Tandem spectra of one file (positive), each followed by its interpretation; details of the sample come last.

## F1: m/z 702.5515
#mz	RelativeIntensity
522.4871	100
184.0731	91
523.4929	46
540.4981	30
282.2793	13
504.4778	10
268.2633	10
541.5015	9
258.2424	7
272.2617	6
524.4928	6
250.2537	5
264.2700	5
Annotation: Losses from the precursor: C6H10O5 to 540.4981, C6H12O6 to 522.4871. No confident formula. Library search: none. Retention time: 9.9 min.

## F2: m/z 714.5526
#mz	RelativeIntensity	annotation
262.2530	100	C18H32N+
516.4779	24	C34H62NO2+
263.2561	21
534.4886	20	C34H64NO3+
280.2635	14	C18H34NO+
250.2528	11	C17H32N+
517.4813	10
535.4914	8
696.5413	8	C40H74NO8+
504.4779	6	C33H62NO2+
518.4907	6	C34H64NO2+
272.2580	6	C16H34NO2+
233.2260	4	C17H29+
Annotation: Tentatively the lipid HexCer 34:2;O3 (C40H75NO9, [M+H]+). Estimated probability 0.53. Retention time: 9.9 min.

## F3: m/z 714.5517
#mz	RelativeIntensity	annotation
262.2532	100	C18H32N+
516.4785	23	C34H62NO2+
263.2562	21
534.4891	18	C34H64NO3+
280.2639	14	C18H34NO+
250.2530	12	C17H32N+
517.4818	9
535.4919	7
696.5414	7	C40H74NO8+
504.4781	6	C33H62NO2+
518.4916	6	C34H64NO2+
272.2585	6	C16H34NO2+
Annotation: Tentatively the lipid HexCer 34:2;O3 (C40H75NO9, [M+H]+). Estimated probability 0.53. Retention time: 10.0 min.

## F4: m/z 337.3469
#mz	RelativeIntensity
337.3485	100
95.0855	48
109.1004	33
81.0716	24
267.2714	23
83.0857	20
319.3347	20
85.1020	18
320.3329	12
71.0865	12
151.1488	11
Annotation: By mass alone: 109.1004 C8H13+, 95.0855 C7H11+, 83.0857 C6H11+. No confident formula. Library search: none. Retention time: 10.1 min.

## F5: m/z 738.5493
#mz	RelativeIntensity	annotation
738.5497	100	precursor
597.4853	3
353.3403	1	C23H45O2+
637.5374	1
262.2542	1
598.4909	1
736.5056	1
735.4919	1
619.5295	1
484.3268	1	C26H46NO7+
263.2382	1
Annotation: Probably HexCer 34:1;O3, C40H77NO9, as [M+Na]+. Another ion of the same compound would help confirm this. Estimated probability 0.81. Retention time: 10.1 min.

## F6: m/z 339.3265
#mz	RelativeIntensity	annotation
135.1168	100	C10H15+
149.1314	68
121.1011	45	C9H13+
107.0853	43	C8H11+
109.1013	35	C8H13+
163.1486	35	C12H19+
97.1017	27	C7H13+
83.0860	27	C6H11+
93.0696	25	C7H9+
97.0648	25	C6H9O+
139.1092	24
153.1287	24
95.0854	23	C7H11+
125.0958	23	C8H13O+
303.3040	23	C22H39+
123.1167	18	C9H15+
191.1788	18
111.0803	17	C7H11O+
81.0700	17	C6H9+
177.1638	17	C13H21+
167.1425	16	C11H19O+
111.1171	14	C8H15+
69.0707	11	C5H9+
181.1613	10
219.2091	10
79.0551	10	C6H7+
321.3133	9
195.1754	9
Annotation: Ion C22H43O2+, likely [M+H]+ of C22H42O2; structure open. Estimated probability 0.74. Retention time: 10.2 min.

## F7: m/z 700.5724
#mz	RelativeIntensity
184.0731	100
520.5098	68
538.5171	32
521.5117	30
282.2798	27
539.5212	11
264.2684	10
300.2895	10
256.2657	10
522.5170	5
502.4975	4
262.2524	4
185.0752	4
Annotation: Losses from the precursor: C6H10O5 to 538.5171, C6H12O6 to 520.5098. No confident formula. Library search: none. Retention time: 10.3 min.

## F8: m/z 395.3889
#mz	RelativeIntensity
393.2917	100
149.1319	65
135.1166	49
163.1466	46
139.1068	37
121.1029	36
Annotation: Ion formula probably C26H51O2+. Retention time: 10.5 min.

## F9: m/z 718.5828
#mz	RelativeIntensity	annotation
538.5197	100	C34H68NO3+
539.5227	36
284.2954	27	C18H38NO+
574.4922	27
556.5309	25	C34H70NO4+
266.2843	14	C18H36N+
272.2582	13	C16H34NO2+
520.5082	10	C34H66NO2+
557.5346	9
540.5244	7
575.4955	6
285.2977	6
Annotation: Tentatively the lipid HexCer 34:0;O3 (C40H79NO9, [M+H]+). Estimated probability 0.68. Retention time: 10.5 min.

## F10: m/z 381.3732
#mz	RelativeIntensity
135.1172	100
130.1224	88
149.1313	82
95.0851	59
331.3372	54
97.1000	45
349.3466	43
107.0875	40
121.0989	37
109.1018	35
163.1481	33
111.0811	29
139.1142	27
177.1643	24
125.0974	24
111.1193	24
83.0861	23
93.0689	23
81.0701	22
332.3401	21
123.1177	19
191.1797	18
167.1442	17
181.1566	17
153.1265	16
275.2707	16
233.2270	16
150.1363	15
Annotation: Tentatively the lipid FA 24:1 methyl ester (C25H48O2, [M+H]+). Retention time: 10.6 min.

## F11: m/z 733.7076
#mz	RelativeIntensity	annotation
349.3468	100	C24H45O+
331.3355	58	C24H43+
367.3586	33	C24H47O2+
350.3511	26
153.1276	23	C10H17O+
181.1599	23
135.1158	23
149.1337	23
167.1437	23	C11H19O+
139.1106	20
209.1893	17	C14H25O+
191.1791	16	C14H23+
157.1223	16	C9H17O2+
205.1949	14	C15H25+
177.1646	14	C13H21+
125.0966	14	C8H13O+
237.2223	14	C16H29O+
195.1755	13
265.2513	12	C18H33O+
185.1535	12	C11H21O2+
251.2355	12
163.1457	11
137.1317	11	C10H17+
199.1677	11
213.1849	11	C13H25O2+
223.2050	11	C15H27O+
95.0854	11	C7H11+
85.1021	10	C6H13+
Annotation: Ion formula probably C48H93O4+. Estimated probability 0.86. Retention time: 10.8 min.

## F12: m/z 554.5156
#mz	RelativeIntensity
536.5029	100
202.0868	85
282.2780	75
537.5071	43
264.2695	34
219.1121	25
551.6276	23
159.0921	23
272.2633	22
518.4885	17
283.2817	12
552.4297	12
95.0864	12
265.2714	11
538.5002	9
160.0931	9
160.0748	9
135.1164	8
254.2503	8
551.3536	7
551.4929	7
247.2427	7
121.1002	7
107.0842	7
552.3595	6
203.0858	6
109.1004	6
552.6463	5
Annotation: Composition C34H68NO4+; not identified further. This scan alone may not settle the call. Retention time: 10.8 min.

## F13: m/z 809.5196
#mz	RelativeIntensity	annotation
549.4890	100	C35H65O4+
550.4927	43
634.5778	28
652.5851	17
184.0733	15	C9H12O4+•
280.2628	9
298.2746	8
616.5658	8
551.4979	7
262.2548	6
547.4711	6	C35H63O4+
237.2221	5	C16H29O+
635.5834	4
239.2350	4
Annotation: Ion C41H78O13P+, likely [M+H]+ of C41H77O13P; structure open. Class: Glycerophospholipids. Estimated probability 0.88. Retention time: 10.9 min.

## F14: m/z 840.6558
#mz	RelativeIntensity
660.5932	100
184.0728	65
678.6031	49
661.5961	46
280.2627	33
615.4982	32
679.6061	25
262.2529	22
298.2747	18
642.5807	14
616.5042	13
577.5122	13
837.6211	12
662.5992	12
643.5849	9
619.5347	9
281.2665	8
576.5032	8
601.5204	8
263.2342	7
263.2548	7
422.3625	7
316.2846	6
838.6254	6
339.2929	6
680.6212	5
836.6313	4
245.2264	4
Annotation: Losses from the precursor: C6H10O5 to 678.6031, C6H12O6 to 660.5932. No confident formula. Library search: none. Retention time: 10.9 min.

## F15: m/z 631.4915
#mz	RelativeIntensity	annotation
631.4894	100	precursor
293.2092	18	C16H30NaO3+
339.2905	10	C21H39O3+
277.2166	5	C18H29O2+
629.4639	4
294.2121	4
349.2332	3	C19H34NaO4+
340.2940	2
615.4956	2
492.2266	2
313.2741	2	C19H37O3+
321.2484	2
Annotation: Ion formula probably C37H68NaO6+. Retention time: 11.0 min.

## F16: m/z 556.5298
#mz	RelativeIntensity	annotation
538.5198	100	C34H68NO3+
300.2908	80	C18H38NO2+
282.2789	73	C18H36NO+
264.2686	56	C18H34N+
539.5240	42
318.3016	35
256.2632	20	C16H34NO+
265.2549	20
556.5322	18	precursor
520.5077	17	C34H66NO2+
301.2930	15
283.2838	15
252.2688	11	C17H34N+
319.3031	8
540.5317	7
521.5151	6
257.2679	6
239.2386	5
60.0475	4
Annotation: Probably Cer 34:0;O3, C34H69NO4, as [M+H]+. Estimated probability 0.80. Retention time: 11.0 min.

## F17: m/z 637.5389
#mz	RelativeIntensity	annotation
339.2902	100	C21H39O3+
340.2927	27
337.2753	26
355.2852	25	C21H39O4+
619.5316	20	C39H71O5+
601.5186	19	C39H69O4+
265.2518	15	C18H33O+
247.2414	10	C18H31+
620.5361	9
109.1016	8	C8H13+
356.2858	8
602.5287	8
634.5142	8
121.0989	8
338.2750	7
149.1317	6	C11H17+
107.0860	6	C8H11+
263.2372	6	C18H31O+
97.1021	6
135.1163	6	C10H15+
95.0849	5	C7H11+
123.1170	4	C9H15+
Annotation: Ion formula probably C39H73O6+. Retention time: 11.0 min.

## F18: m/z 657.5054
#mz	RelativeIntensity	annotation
657.5056	100	precursor
319.2247	14	C18H32NaO3+
375.2512	4
339.2878	3
320.2282	2
340.2992	2
376.2561	1
321.2398	1	C18H34NaO3+
619.5242	1
338.2795	1
655.4353	1
654.3736	1
Annotation: Ion formula probably C39H70NaO6+. Retention time: 11.1 min.

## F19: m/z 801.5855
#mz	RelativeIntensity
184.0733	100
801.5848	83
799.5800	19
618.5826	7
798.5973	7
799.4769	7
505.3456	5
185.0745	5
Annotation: Probably PC 36:3;O, C44H82NO9P, as [M+H]+. The selected precursor is its M+1 isotope peak. Estimated probability 0.79. Retention time: 11.3 min.

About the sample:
Source given for the study: food metagenome
Acquired on: maXis
Sample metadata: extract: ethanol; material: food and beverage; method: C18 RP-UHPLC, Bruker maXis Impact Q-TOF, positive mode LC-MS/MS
Project: Global Foodomics dataset 3500
Keywords: food
